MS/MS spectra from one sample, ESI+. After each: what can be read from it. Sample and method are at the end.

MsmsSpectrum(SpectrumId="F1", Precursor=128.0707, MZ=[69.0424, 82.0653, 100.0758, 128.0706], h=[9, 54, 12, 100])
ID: Best ion formula, uncertain: C6H10NO2+. Likely class: Carboxylic acids and derivatives. Estimated probability 0.89. Elutes at 730 s. CE 30.
Assigned peaks: 128.0706 = precursor | 100.0758 = C5H10NO+ | 82.0653 = C5H8N+
Structure candidates for C6H9NO2 [M+H]+, most likely first: 5-methylidenepyrrolidine-2-carboxylic acid, C=C1CCC(C(=O)O)N1: 0.08 | 2-azabicyclo[3.1.0]hexan-1-yl formate, O=COC12CC1CCN2: 0.04 | none of these: 0.88

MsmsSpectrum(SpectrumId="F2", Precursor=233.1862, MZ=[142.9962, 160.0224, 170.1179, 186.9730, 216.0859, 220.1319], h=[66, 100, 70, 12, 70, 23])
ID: Best ion formula, uncertain: C11H25N2O3+. Some main peaks are unassigned, so the spectrum may be mixed. Elutes at 730 s. CE 30.

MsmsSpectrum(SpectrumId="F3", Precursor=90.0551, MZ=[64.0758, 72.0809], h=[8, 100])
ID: Ion formula C3H8NO2+; adduct and structure open. This scan alone may not settle the call. Some main peaks are unassigned, so the spectrum may be mixed. Elutes at 730 s. CE 30.

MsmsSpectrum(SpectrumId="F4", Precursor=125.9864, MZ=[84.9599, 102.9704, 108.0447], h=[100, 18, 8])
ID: Likely calcium adduct ion: CaC3H4NO2+. Estimated probability 0.65. Elutes at 731 s. CE 30.

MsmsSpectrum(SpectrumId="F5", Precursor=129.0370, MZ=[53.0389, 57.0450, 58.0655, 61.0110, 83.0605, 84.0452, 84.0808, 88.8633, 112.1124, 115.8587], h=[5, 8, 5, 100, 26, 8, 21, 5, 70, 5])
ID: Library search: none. Formula: undetermined. Small ions: 83.0605 C4H7N2+, 57.0450 C2H5N2+, 53.0389 C4H5+. The spectrum may be mixed. Elutes at 731 s. CE 30.

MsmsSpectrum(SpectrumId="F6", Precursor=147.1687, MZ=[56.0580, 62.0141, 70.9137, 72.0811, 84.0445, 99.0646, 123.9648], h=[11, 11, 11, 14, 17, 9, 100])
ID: Ion formula C7H20N3+; adduct and structure open. The selected precursor is its M+1 isotope peak. The spectrum may be mixed. Elutes at 731 s. CE 30.

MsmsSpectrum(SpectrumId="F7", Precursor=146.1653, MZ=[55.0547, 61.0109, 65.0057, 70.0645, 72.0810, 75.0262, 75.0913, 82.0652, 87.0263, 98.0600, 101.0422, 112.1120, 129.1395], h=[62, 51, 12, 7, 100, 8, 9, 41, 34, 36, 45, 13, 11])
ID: Tentatively spermidine, NCCCCNCCCN (C7H19N3, [M+H]+). The spectrum may be mixed. Elutes at 731 s. CE 30.

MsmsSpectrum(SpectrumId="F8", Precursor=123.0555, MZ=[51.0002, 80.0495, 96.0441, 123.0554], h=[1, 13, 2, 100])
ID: Tentatively Nicotinamide, NC(=O)c1cccnc1 (C6H6N2O, [M+H]+). Estimated probability 0.54. Elutes at 732 s. CE 30.
Assigned peaks: 123.0554 = precursor | 96.0441 = C5H6NO+ | 80.0495 = C5H6N+
Structure candidates for C6H6N2O [M+H]+, most likely first: Nicotinamide, NC(=O)c1cccnc1: 0.54 | Isonicotinamide, NC(=O)c1ccncc1: 0.14 | 4,5-dihydro-1H-pyrrolo[3,4-b]pyrrol-6-one, O=C1NCc2cc[nH]c21: 0.03 | none of these: 0.29

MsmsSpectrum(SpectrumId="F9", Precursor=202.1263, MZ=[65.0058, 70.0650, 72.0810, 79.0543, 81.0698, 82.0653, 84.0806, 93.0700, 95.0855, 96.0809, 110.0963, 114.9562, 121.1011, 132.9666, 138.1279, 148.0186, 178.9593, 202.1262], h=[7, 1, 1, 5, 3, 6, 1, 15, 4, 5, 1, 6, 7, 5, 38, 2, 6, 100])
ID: Likely 9-methanesulfinylnonanenitrile, C[S+]([O-])CCCCCCCCC#N (C10H19NOS, [M+H]+). Likely class: Sulfoxides. Estimated probability 0.78. Elutes at 732 s. CE 30.
Assigned peaks: 202.1262 = precursor | 138.1279 = C9H16N+ | 121.1011 = C9H13+ | 96.0809 = C6H10N+ | 95.0855 = C7H11+ | 93.0700 = C7H9+ | 82.0653 = C5H8N+ | 81.0698 = C6H9+ | 79.0543 = C6H7+ | 65.0058 = CH5OS+
Structure candidates for C10H19NOS [M+H]+, most likely first: 9-methanesulfinylnonanenitrile, C[S+]([O-])CCCCCCCCC#N: 0.78 | none of these: 0.22

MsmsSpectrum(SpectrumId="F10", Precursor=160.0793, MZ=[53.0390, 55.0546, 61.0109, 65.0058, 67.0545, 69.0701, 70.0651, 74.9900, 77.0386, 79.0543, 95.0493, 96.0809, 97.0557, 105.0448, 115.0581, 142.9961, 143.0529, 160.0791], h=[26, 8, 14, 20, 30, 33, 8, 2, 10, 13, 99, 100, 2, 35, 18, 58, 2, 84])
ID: Tentatively 6-methylsulfinylhexanenitrile, C[S+]([O-])CCCCCC#N (C7H13NOS, [M+H]+). Estimated probability 0.52. Elutes at 732 s. CE 30.
Assigned peaks: 160.0791 = precursor | 115.0581 = C6H11S+ | 96.0809 = C6H10N+ | 95.0493 = C6H7O+ | 79.0543 = C6H7+ | 77.0386 = C6H5+ | 70.0651 = C4H8N+ | 69.0701 = C5H9+ | 67.0545 = C5H7+ | 65.0058 = CH5OS+ | 61.0109 = C2H5S+ | 55.0546 = C4H7+ | 53.0390 = C4H5+
Structure candidates for C7H13NOS [M+H]+, most likely first: 6-methylsulfinylhexanenitrile, C[S+]([O-])CCCCCC#N: 0.52 | 6-(methylthio)hexanenitrile oxide, CSCCCCCC#[N+][O-]: 0.07 | none of these: 0.41

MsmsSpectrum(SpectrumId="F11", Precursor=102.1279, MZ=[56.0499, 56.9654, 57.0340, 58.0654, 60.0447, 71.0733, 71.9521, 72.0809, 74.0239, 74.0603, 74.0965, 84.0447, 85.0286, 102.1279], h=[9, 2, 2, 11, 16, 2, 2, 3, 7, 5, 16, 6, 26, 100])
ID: Ion formula C6H16N+; adduct and structure open. The spectrum may be mixed. Elutes at 732 s. CE 30.

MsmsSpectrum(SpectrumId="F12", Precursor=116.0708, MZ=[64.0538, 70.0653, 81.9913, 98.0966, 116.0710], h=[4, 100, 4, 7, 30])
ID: C5H10NO2+; most likely C5H9NO2 as [M+H]+. No structure assigned. Likely class: Carboxylic acids and derivatives. Estimated probability 0.83. Elutes at 732 s. CE 30.
Assigned peaks: 116.0710 = precursor | 70.0653 = C4H8N+
Structure candidates for C5H9NO2 [M+H]+, most likely first: Proline, O=C(O)C1CCCN1: 0.36 | none of these: 0.64

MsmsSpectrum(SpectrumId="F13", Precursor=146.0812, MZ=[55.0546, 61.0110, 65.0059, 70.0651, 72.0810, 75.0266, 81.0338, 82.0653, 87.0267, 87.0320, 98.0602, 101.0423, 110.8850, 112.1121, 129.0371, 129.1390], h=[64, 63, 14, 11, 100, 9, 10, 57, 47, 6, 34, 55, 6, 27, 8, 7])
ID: [M+H]+ of C6H11NO3; a weak lead is N-Isobutyrylglycine, CC(C)C(=O)NCC(=O)O or something close to it. Estimated probability 0.64. The spectrum may be mixed. Elutes at 732 s. CE 30.
Assigned peaks: 98.0602 = C5H8NO+ | 82.0653 = C5H8N+ | 81.0338 = C5H5O+ | 72.0810 = C4H10N+ | 70.0651 = C4H8N+ | 55.0546 = C4H7+
Structure candidates for C6H11NO3 [M+H]+, most likely first: N-Isobutyrylglycine, CC(C)C(=O)NCC(=O)O: 0.26 | O=C(O)C1CCC(O)CN1: 0.04 | none of these: 0.70

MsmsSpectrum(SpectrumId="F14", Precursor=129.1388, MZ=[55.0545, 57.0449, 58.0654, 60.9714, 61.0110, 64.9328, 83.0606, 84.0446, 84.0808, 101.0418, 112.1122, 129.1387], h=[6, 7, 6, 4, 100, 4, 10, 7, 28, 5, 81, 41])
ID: C7H17N2+; most likely C7H16N2 as [M+H]+. No structure assigned. This scan alone may not settle the call. Estimated probability 0.90. The spectrum may be mixed. Elutes at 732 s. CE 30.
Assigned peaks: 129.1387 = precursor | 112.1122 = C7H14N+ | 84.0808 = C5H10N+ | 58.0654 = C3H8N+ | 57.0449 = C2H5N2+ | 55.0545 = C4H7+

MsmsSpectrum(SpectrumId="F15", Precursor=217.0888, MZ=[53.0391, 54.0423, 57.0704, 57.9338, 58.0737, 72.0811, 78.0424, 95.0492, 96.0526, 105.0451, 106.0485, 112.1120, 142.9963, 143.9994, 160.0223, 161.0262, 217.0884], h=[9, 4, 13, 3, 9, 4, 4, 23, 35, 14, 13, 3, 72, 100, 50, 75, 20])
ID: Likely magnesium adduct ion: MgC4H16N3O4Na+. Estimated probability 0.55. Elutes at 733 s. CE 30.

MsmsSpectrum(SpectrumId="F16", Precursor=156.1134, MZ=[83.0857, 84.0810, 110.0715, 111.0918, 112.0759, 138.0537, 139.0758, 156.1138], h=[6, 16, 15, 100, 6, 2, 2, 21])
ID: C7H14N3O+; most likely C7H13N3O as [M+H]+. No structure assigned. Likely class: Carboxylic acids and derivatives. Estimated probability 0.71. Elutes at 733 s. CE 30.
Assigned peaks: 156.1138 = precursor | 112.0759 = C6H10NO+ | 111.0918 = C6H11N2+ | 110.0715 = C5H8N3+ | 84.0810 = C5H10N+ | 83.0857 = C6H11+

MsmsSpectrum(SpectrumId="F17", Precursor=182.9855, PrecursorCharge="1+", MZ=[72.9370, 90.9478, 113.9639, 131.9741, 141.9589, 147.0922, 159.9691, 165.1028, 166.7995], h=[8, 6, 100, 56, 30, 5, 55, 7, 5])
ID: Reads as inorganic or metal-containing ion. Estimated probability 0.80. Elutes at 733 s. CE 30.

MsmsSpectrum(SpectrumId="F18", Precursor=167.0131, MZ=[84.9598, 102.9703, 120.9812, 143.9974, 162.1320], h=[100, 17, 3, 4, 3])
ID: Reads as inorganic or metal-containing ion. Estimated probability 0.80. Elutes at 733 s. CE 30.

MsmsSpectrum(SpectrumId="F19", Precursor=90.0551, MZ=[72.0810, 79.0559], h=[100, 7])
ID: Ion formula C3H8NO2+; adduct and structure open. This scan alone may not settle the call. Some main peaks are unassigned, so the spectrum may be mixed. Elutes at 734 s. CE 30.

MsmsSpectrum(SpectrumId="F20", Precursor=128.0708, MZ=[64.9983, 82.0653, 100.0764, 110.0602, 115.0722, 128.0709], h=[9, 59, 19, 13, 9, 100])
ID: C6H10NO2+; most likely C6H9NO2 as [M+H]+. No structure assigned. Estimated probability 0.83. Elutes at 734 s. CE 30.
Assigned peaks: 128.0709 = precursor | 110.0602 = C6H8NO+ | 100.0764 = C5H10NO+ | 82.0653 = C5H8N+

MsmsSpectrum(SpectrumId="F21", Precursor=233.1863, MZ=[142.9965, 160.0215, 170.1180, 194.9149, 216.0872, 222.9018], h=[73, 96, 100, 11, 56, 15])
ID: Best ion formula, uncertain: C11H25N2O3+. Some main peaks are unassigned, so the spectrum may be mixed. Elutes at 734 s. CE 30.

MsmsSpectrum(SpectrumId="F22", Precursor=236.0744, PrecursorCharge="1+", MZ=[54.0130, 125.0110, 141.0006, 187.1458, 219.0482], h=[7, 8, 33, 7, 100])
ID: Best ion formula, uncertain: C12H14NO2S+. Estimated probability 0.73. Elutes at 734 s. CE 30.
Assigned peaks: 219.0482 = C12H11O2S+ | 141.0006 = C6H5O2S+

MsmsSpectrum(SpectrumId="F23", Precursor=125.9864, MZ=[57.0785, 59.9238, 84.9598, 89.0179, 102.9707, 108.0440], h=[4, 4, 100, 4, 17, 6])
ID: Likely calcium adduct ion: CaC3H4NO2+. Estimated probability 0.65. Elutes at 734 s. CE 30.

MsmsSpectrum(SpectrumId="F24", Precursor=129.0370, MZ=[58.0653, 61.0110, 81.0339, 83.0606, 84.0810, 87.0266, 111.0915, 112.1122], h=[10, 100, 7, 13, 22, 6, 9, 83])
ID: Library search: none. Formula: undetermined. Small ions: 83.0606 C4H7N2+, 81.0339 C5H5O+. The spectrum may be mixed. Elutes at 735 s. CE 30.

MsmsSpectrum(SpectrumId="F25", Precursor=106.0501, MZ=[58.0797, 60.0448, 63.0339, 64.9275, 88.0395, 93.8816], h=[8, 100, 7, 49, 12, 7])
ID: C3H8NO3+; most likely C3H7NO3 as [M+H]+. No structure assigned. Likely class: Carboxylic acids and derivatives. This scan alone may not settle the call. Estimated probability 0.85. Elutes at 735 s. CE 30.
Assigned peaks: 88.0395 = C3H6NO2+ | 60.0448 = C2H6NO+
Structure candidates for C3H7NO3 [M+H]+, most likely first: SERINE, NC(CO)C(=O)O: 0.27 | none of these: 0.73

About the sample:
Sample origin: Arabidopsis thaliana
Acquired on: Thermo Q Exactive HF hybrid Orbitrap
Sample: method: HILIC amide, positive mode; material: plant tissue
Project: Arabidopsis Nit1 knockout metabolomics
